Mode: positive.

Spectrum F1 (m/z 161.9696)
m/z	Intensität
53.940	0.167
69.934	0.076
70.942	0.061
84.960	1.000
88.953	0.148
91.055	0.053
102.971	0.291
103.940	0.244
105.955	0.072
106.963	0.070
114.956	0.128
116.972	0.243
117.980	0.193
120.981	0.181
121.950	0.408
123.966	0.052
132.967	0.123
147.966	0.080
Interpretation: Likely inorganic or metal-containing ion. (p = 0.80). tR 13.2 min.

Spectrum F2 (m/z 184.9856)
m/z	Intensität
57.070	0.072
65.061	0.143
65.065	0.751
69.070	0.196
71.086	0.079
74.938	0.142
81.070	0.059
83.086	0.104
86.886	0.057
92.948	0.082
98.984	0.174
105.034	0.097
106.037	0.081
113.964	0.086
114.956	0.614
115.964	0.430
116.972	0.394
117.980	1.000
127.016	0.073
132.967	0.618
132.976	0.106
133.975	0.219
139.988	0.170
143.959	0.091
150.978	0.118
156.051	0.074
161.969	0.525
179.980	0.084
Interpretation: Likely inorganic or metal-containing ion. (p = 0.80). tR 13.3 min.

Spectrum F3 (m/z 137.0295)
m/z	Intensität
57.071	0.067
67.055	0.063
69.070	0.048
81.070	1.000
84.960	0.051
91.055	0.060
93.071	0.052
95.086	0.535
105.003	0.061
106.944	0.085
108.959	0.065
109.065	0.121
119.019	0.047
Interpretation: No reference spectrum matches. No confident formula. Small ions: 91.055 C7H7+. tR 13.3 min.

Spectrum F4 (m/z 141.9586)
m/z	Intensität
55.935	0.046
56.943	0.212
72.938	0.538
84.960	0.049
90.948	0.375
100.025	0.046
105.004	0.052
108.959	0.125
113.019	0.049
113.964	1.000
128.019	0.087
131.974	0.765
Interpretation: Reads as iron adduct ion (FeC3H4NO2+). (p = 0.93). tR 13.3 min.

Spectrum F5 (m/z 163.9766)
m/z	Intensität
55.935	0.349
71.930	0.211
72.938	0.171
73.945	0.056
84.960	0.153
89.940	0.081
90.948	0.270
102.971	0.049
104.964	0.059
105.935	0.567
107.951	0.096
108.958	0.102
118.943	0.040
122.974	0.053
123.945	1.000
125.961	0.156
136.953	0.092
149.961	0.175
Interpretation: Likely inorganic or metal-containing ion. (p = 0.80). tR 13.3 min.

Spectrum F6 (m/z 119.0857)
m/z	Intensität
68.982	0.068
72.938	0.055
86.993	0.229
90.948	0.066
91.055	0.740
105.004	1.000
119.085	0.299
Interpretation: Best ion formula, uncertain: C9H11+. Another ion of the same compound would help confirm this. tR 13.3 min.

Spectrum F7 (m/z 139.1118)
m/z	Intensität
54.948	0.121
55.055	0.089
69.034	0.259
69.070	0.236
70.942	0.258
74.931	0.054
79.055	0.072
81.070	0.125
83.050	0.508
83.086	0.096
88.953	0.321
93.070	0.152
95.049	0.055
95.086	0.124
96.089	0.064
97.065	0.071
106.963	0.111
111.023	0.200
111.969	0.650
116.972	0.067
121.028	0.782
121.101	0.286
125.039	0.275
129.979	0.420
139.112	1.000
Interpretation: The ion is C9H15O+. tR 13.3 min.

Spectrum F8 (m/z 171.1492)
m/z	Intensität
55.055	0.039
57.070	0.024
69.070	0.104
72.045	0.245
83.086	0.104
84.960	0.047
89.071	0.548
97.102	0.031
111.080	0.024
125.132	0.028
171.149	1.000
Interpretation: [M+H]+ of C9H18N2O; best candidate, uncertain: 3-Cyclohexyl-1,1-dimethylurea, CN(C)C(=O)NC1CCCCC1. (p = 0.62). tR 13.3 min.
Fragment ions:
  55.055: C4H7+
  57.070: C4H9+
  69.070: C5H9+
  72.045: C3H6NO+ loss of C6H13N
  83.086: C6H11+ loss of C3H8N2O
  89.071: C3H9N2O+ loss of C6H10
  97.102: C7H13+ loss of C2H6N2O
  111.080: C7H11O+ loss of C2H8N2
  171.149: precursor
Structure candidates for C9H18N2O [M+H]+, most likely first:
  3-Cyclohexyl-1,1-dimethylurea, CN(C)C(=O)NC1CCCCC1 62%
  not listed 38%

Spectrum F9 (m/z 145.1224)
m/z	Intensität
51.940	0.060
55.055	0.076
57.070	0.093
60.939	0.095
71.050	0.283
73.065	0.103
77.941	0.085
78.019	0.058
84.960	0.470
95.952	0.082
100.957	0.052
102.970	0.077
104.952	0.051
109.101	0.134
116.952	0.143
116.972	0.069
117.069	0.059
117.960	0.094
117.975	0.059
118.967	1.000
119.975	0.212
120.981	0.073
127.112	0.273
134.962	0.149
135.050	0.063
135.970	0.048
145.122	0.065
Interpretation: C8H17O2+; most likely C8H16O2 as [M+H]+. No structure assigned. Some main peaks are unassigned, so the spectrum may be mixed. tR 13.3 min.

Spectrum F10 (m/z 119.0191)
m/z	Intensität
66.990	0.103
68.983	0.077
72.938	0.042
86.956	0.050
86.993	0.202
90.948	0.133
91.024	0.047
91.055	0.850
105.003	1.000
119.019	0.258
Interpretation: Reads as magnesium adduct ion (MgC2H7O4+). (p = 0.75). tR 13.3 min.

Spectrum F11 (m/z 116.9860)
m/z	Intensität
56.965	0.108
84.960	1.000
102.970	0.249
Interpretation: Likely inorganic or metal-containing ion. (p = 0.80). tR 13.3 min.

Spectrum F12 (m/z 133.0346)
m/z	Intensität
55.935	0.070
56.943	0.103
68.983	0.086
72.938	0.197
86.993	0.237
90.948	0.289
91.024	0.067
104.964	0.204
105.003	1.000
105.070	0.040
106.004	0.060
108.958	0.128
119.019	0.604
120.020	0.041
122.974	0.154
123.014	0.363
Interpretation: Reads as magnesium adduct ion (MgC3H9O4+). (p = 0.97). tR 13.3 min.

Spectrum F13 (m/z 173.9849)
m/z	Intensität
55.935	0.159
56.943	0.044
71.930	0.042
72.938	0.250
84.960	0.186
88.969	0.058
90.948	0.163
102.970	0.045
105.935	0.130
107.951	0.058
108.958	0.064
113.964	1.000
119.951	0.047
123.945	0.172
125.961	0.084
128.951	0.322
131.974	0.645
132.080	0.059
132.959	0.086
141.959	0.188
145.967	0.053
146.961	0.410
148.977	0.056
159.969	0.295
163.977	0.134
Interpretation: Likely inorganic or metal-containing ion. (p = 0.80). tR 13.3 min.

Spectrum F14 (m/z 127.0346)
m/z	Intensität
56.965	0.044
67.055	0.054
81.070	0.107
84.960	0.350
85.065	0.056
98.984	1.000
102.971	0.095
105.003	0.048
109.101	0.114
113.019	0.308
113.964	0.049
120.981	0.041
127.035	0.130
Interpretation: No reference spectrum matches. No confident formula. Small ions: 67.055 C5H7+. tR 13.3 min.

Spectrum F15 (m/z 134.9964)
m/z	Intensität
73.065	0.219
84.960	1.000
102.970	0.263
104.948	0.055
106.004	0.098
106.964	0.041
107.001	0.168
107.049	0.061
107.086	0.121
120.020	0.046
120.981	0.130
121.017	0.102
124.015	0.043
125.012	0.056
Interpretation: Likely metal adduct ion. (p = 0.83). tR 13.3 min.

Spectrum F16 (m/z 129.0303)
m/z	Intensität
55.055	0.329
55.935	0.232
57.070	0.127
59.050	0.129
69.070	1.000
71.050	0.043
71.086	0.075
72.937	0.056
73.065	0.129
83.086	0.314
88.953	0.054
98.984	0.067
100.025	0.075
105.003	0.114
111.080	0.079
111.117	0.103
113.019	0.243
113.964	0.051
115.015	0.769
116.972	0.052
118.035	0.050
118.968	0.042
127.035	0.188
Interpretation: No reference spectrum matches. No confident formula. tR 13.3 min.

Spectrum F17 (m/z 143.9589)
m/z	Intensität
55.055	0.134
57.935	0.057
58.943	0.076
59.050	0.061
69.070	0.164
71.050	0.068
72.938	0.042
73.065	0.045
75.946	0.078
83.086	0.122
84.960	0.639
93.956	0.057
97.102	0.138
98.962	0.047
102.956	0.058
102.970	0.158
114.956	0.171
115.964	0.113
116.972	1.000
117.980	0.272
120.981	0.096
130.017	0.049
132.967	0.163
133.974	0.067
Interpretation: Likely inorganic or metal-containing ion. (p = 0.80). tR 13.3 min.

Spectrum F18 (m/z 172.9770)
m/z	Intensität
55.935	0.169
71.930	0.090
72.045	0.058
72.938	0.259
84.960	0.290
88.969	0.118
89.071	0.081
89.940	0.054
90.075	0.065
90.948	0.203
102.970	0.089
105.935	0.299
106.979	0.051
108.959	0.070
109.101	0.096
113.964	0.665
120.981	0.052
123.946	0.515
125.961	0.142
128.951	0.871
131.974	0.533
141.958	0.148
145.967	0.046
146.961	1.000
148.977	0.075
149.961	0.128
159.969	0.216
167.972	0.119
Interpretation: Likely inorganic or metal-containing ion. (p = 0.80). tR 13.4 min.

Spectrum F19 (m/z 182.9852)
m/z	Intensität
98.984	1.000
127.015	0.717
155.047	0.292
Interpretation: Likely inorganic or metal-containing ion. A better scan would help confirm this. (p = 0.78). tR 13.4 min.

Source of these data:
Organism: Pavona decussata
Acquired on: ThermoTM Q-ExactiveTM mass spectrometer
Preparation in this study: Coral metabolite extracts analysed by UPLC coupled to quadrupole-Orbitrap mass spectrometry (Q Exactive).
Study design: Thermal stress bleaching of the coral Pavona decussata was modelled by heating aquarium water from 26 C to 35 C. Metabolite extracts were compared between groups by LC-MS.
Material: coral
Dataset: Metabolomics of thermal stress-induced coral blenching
